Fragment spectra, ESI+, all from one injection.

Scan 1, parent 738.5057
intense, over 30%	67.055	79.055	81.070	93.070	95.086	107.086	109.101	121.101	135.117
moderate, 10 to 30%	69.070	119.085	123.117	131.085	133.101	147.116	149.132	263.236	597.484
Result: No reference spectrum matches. No formula scored well. By mass alone: 149.132 C11H17+, 147.116 C11H15+, 135.117 C10H15+, 133.101 C10H13+, 131.085 C10H11+, 123.117 C9H15+, 121.101 C9H13+, 119.085 C9H11+, 109.101 C8H13+, 107.086 C8H11+, 95.086 C7H11+, 93.070 C7H9+. RT = 55.1 min

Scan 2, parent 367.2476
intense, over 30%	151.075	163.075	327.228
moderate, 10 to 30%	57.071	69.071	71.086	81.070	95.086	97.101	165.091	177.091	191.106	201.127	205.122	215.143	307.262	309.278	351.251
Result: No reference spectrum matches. No formula scored well. By mass alone: 97.101 C7H13+, 95.086 C7H11+. RT = 55.1 min

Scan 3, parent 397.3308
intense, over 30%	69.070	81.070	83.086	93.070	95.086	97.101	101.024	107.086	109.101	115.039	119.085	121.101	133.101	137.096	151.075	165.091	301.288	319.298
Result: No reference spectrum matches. No formula scored well. By mass alone: 137.096 C9H13O+, 133.101 C10H13+, 121.101 C9H13+, 119.085 C9H11+, 115.039 C5H7O3+, 109.101 C8H13+, 107.086 C8H11+, 101.024 C4H5O3+, 97.101 C7H13+, 95.086 C7H11+, 93.070 C7H9+. RT = 55.1 min

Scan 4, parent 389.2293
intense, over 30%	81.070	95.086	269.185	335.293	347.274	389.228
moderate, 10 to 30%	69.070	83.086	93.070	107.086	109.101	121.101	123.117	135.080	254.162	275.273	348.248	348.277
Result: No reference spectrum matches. No formula scored well. By mass alone: 135.080 C9H11O+, 123.117 C9H15+, 121.101 C9H13+, 109.101 C8H13+, 107.086 C8H11+, 95.086 C7H11+, 93.070 C7H9+. RT = 55.1 min

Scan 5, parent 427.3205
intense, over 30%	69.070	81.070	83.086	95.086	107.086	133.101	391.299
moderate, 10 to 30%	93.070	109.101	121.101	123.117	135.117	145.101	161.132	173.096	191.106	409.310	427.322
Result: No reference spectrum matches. No formula scored well. By mass alone: 161.132 C12H17+, 145.101 C11H13+, 135.117 C10H15+, 133.101 C10H13+, 123.117 C9H15+, 121.101 C9H13+, 109.101 C8H13+, 107.086 C8H11+, 95.086 C7H11+, 93.070 C7H9+. RT = 55.1 min

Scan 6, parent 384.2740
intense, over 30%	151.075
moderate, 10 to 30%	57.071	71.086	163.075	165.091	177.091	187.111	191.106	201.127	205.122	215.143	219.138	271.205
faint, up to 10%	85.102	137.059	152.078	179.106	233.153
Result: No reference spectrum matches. No formula scored well. By mass alone: 165.091 C10H13O2+, 151.075 C9H11O2+, 137.059 C8H9O2+. RT = 55.2 min

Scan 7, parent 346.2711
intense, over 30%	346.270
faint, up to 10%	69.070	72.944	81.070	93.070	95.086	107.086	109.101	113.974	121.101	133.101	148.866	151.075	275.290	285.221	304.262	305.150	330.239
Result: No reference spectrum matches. No formula scored well. By mass alone: 133.101 C10H13+, 121.101 C9H13+, 109.101 C8H13+, 107.086 C8H11+, 95.086 C7H11+, 93.070 C7H9+. RT = 55.2 min

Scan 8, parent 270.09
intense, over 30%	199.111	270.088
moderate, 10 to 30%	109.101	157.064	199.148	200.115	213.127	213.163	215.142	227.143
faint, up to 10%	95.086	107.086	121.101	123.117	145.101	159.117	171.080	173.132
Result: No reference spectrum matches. No formula scored well. By mass alone: 159.117 C12H15+, 145.101 C11H13+, 123.117 C9H15+, 121.101 C9H13+, 109.101 C8H13+, 107.086 C8H11+, 95.086 C7H11+. RT = 55.2 min

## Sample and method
Organism: Aspergillus wentii
Acquired on: Q Exactive
Study: FAC-MS A terreus
Accession: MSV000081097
